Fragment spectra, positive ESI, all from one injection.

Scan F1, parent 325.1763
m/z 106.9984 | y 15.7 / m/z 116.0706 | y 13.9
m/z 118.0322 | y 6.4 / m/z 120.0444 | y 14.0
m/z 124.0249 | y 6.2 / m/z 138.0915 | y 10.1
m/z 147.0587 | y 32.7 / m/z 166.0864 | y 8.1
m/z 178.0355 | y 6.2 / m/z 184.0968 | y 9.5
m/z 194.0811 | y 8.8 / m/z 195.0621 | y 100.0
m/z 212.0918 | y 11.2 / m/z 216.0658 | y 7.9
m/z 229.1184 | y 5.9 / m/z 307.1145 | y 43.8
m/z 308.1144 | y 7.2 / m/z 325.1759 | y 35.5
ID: Ion formula C16H25N2O5+; adduct and structure open. This scan alone may not settle the call. Some main peaks are unassigned, so the spectrum may be mixed. Observed at 176 s.

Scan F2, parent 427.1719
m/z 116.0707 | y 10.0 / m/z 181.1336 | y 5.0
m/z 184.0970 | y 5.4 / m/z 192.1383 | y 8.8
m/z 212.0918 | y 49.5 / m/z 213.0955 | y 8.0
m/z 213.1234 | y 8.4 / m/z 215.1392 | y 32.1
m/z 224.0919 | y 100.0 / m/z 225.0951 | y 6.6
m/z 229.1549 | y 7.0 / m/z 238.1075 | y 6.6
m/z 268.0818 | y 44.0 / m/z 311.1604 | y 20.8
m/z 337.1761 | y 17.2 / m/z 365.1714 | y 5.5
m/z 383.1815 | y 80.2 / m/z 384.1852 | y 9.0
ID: Best ion formula, uncertain: C19H27N2O9+. This ion alone may not settle the call. Observed at 177 s.
Annotated peaks: 116.0707 = C5H10NO2+ | 181.1336 = C10H17N2O+ | 184.0970 = C9H14NO3+ | 192.1383 = C12H18NO+ | 212.0918 = C10H14NO4+ | 213.1234 = C10H17N2O3+ | 215.1392 = C10H19N2O3+ | 224.0919 = C11H14NO4+ | 229.1549 = C11H21N2O3+ | 238.1075 = C12H16NO4+ | 268.0818 = C12H14NO6+ | 311.1604 = C15H23N2O5+ | 337.1761 = C17H25N2O5+ (loss of C2H2O4) | 365.1714 = C18H25N2O6+ (loss of CH2O3) | 383.1815 = C18H27N2O7+ (loss of CO2)

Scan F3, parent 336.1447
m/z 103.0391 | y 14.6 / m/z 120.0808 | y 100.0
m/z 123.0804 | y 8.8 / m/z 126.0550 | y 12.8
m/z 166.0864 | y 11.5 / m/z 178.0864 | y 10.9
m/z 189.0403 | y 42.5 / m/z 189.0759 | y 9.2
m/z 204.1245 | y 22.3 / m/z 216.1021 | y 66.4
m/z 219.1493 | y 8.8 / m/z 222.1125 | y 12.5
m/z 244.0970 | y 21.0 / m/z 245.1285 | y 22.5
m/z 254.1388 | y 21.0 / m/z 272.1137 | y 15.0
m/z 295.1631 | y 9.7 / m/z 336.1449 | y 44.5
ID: Best ion formula, uncertain: C17H22NO6+. Observed at 177 s.
Annotated peaks: 103.0391 = C4H7O3+ | 120.0808 = C8H10N+ | 123.0804 = C8H11O+ | 126.0550 = C6H8NO2+ | 166.0864 = C9H12NO2+ | 178.0864 = C10H12NO2+ | 189.0403 = C7H9O6+ | 189.0759 = C8H13O5+ | 216.1021 = C13H14NO2+ | 222.1125 = C12H16NO3+ | 244.0970 = C14H14NO3+ (loss of C3H8O3) | 254.1388 = C13H20NO4+ (loss of C4H2O2) | 272.1137 = C12H18NO6+ (loss of C5H4) | 336.1449 = precursor

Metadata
Organism or sample type: Pseudomonas sp. GM74
MS platform: Q Exactive
Preparation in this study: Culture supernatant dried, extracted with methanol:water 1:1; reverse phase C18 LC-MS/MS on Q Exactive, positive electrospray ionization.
Strain: Pseudomonas sp. GM74
Medium: R2A
Method: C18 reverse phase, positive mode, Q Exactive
Extract: methanol-water (1:1)
Material: culture supernatant
Dataset: Populus trees 153 microbial isolates
Accession: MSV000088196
